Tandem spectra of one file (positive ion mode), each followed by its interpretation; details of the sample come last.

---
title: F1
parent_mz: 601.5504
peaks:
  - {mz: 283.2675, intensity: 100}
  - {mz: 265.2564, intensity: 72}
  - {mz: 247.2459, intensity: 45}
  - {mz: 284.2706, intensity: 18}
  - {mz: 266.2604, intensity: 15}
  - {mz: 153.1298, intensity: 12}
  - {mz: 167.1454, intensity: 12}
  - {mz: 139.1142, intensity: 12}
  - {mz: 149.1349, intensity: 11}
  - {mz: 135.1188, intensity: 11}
Low-mass fragments fit 135.1188 C10H15+. Formula: undetermined. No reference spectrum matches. Elutes at 7.2 min.

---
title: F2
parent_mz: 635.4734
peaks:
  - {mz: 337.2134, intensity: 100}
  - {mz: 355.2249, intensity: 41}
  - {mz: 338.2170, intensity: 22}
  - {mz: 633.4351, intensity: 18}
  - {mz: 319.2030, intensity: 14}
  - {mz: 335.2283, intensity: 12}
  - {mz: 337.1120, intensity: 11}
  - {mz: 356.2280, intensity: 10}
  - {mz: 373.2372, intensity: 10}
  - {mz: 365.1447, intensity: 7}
Tentative formulas, best first: C35H63N4O6+, score 0.18. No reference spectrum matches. Elutes at 6.9 min.

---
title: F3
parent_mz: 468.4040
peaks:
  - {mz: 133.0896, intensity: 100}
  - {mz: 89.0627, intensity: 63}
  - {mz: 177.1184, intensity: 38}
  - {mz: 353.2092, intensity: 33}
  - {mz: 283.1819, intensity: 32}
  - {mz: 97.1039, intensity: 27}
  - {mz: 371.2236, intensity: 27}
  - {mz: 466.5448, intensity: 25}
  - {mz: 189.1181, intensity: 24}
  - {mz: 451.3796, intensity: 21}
Mass differences fit NH3 to 451.3796. Formula: undetermined. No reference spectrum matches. Elutes at 7.1 min.

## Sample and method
Sample origin: Homo sapiens
MS platform: maXis
Preparation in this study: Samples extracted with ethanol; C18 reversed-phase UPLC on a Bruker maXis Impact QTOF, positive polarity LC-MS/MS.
Method: C18 RP-UPLC maXis Impact positive mode
Material: feces
Clinical group: healthy late preterm infant
